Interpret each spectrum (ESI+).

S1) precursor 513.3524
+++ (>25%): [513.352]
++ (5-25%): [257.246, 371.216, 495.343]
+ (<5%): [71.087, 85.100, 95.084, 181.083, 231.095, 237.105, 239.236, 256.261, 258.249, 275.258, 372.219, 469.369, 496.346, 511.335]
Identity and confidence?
Tentative formulas, best first: C27H49N2O7+ (score 0.67, explains 93%). Top candidate: [M+H]+ of C27H48N2O7. Under C27H49N2O7+: main product ions: 495.343 C27H47N2O6+, 371.216 C18H31N2O6+, 275.258 C16H35O3+, 257.246 C16H33O2+, 256.261 C16H34NO+, 239.236 C16H31O+, 237.105 C8H17N2O6+, 231.095 C9H15N2O5+, 181.083 C10H13O3+, 95.084 C7H11+, 85.100 C6H13+, 71.087 C5H11+. Observed at 539 s.

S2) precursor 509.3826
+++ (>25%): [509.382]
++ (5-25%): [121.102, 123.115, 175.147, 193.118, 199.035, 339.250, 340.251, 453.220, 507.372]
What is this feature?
Best ion formula, uncertain: C30H53O6+. Observed at 502 s.

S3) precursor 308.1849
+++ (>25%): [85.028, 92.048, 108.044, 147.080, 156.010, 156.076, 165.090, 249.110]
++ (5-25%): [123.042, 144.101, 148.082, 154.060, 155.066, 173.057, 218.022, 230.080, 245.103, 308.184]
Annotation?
Losses from the precursor: C3H9N to 249.110. Tentative formulas, best first: C17H26NO4+ (score 0.60, explains 73%). Under C17H26NO4+: main product ions: 249.110 C14H17O4+, 165.090 C10H13O2+, 147.080 C10H11O+, 144.101 C7H14NO2+, 123.042 C7H7O2+, 108.044 C6H6NO+, 92.048 C6H6N+, 85.028 C4H5O2+. Observed at 270 s.

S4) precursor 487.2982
+++ (>25%): [263.046, 319.109 [C17H20O4P+], 375.171 [C21H28O4P+], 376.175]
++ (5-25%): [264.049, 320.113, 431.237, 469.320, 485.325]
+ (<5%): [81.068, 93.068, 141.127, 245.222, 321.119, 337.126, 377.176, 432.240, 451.297]
Identity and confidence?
Tentatively CC(C)(C)c1cc2c(c(C(C)(C)C)c1)OP(=O)(O)Oc1c(cc(C(C)(C)C)cc1C(C)(C)C)C2 (C29H43O4P, [M+H]+). (p = 0.57). Observed at 495 s.
Ranked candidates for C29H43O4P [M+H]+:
CC(C)(C)c1cc2c(c(C(C)(C)C)c1)OP(=O)(O)Oc1c(cc(C(C)(C)C)cc1C(C)(C)C)C2 (0.57)
none of these (0.43)

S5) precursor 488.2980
+++ (>25%): [488.298 [C26H43NNaO6+ (precursor)]]
++ (5-25%): [413.269 [C26H37O4+ loss of H6NNaO2], 470.285 [C26H41NNaO5+ loss of H2O]]
+ (<5%): [471.287]
Identity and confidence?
Likely glycocholic acid, CC(CCC(=O)NCC(=O)O)C1CCC2C3C(O)CC4CC(O)CCC4(C)C3CC(O)C12C or a close isomer (C26H43NO6, [M+Na]+). Class: Steroids and steroid derivatives. (p = 0.81). Observed at 319 s.
Ranked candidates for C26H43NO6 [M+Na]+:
glycocholic acid, CC(CCC(=O)NCC(=O)O)C1CCC2C3C(O)CC4CC(O)CCC4(C)C3CC(O)C12C (0.32)
CC(CCC(=O)NCC(=O)O)C1CCC2C3CC(O)C4CC(O)CCC4(C)C3CC(O)C12C (0.10)
CC(CCC(=O)NCC(=O)O)C1CCC2C3(O)CCC4CC(O)CCC4(C)C3CC(O)C12C (0.09)
none of these (0.49)

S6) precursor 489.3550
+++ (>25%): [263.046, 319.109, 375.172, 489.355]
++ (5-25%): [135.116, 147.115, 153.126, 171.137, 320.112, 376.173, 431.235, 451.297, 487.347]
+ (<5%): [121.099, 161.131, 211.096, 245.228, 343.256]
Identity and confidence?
By mass alone: 135.116 C10H15+. Observed at 503 s.

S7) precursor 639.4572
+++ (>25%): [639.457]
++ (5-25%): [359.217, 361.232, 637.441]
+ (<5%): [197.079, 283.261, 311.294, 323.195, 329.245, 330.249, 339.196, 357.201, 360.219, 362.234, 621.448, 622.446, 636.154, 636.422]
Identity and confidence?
Tentative formulas, best first: C35H63N2O8+ (score 0.28, explains 97%). Observed at 574 s.

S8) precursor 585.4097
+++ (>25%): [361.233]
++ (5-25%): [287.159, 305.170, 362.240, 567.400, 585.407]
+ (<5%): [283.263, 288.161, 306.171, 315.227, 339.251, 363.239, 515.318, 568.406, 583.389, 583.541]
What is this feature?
Tentative formulas, best first: C31H57N2O8+ (score 0.25, explains 91%). Observed at 552 s.

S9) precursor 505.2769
+++ (>25%): [329.244]
++ (5-25%): [81.069 [C6H9+], 131.087, 199.019 [C6H8NaO6+], 217.030 [C6H10NaO7+], 330.247, 331.254 [C20H36NaO2+], 487.269, 505.279]
+ (<5%): [79.055 [C6H7+]]
Identity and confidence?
C26H42NaO8+; most likely C26H42O8 as [M+Na]+. No structure assigned. (p = 0.89). Observed at 365 s.

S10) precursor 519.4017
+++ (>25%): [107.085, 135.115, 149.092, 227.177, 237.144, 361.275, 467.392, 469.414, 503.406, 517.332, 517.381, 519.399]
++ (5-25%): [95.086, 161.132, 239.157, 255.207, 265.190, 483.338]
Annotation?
By mass alone: 107.085 C8H11+, 95.086 C7H11+. Observed at 564 s.

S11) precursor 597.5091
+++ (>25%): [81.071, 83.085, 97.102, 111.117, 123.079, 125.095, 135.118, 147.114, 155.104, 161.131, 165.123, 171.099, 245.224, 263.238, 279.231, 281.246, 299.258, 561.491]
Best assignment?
By mass alone: 111.117 C8H15+, 97.102 C7H13+, 83.085 C6H11+, 81.071 C6H9+. Observed at 597 s.

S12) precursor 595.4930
+++ (>25%): [95.084 [C7H11+], 121.099 [C9H13+], 123.115 [C9H15+], 137.131 [C10H17+], 139.110 [C9H15O+], 169.121 [C10H17O2+], 185.115 [C10H17O3+], 279.231 [C18H31O2+], 293.248 [C19H33O2+], 391.356 [C26H47O2+], 392.361, 405.371 [C27H49O2+], 435.346 [C27H47O4+], 559.471 [C36H63O4+ loss of 2 H2O], 560.475, 577.483 [C36H65O5+ loss of H2O], 592.463, 593.472]
What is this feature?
Best ion formula, uncertain: C36H67O6+. (p = 0.89). Observed at 575 s.
Ranked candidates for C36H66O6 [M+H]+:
13,24-dioxohexatriacontanedioic acid, O=C(O)CCCCCCCCCCCC(=O)CCCCCCCCCCC(=O)CCCCCCCCCCCC(=O)O (0.04)
CCCCCCC(O)CC=CCCCCCCC(C(=O)O)C(=CCCCCCCCCO)CCCCCCCC(=O)O (0.03)
none of these (0.93)

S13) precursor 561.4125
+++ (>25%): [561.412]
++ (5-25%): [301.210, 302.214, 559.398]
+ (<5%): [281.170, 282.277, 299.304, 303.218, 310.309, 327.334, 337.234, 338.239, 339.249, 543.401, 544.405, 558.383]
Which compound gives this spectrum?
Losses from the precursor: H2O to 543.401. Observed at 537 s.

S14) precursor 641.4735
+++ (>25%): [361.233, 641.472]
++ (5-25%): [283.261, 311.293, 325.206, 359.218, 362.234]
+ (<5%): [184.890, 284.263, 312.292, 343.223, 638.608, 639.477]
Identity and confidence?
Tentative formulas, best first: C35H65N2O8+ (score 0.09, explains 68%). Observed at 593 s.

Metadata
Organism or sample type: Homo sapiens
Acquired on: maXis
Preparation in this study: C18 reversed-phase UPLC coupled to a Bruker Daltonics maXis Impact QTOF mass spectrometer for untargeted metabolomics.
Method: C18 RP-UPLC, Bruker maXis Impact
Title: ONR Fecal match - ONR Plasma match
Keywords: human feces, human plasma
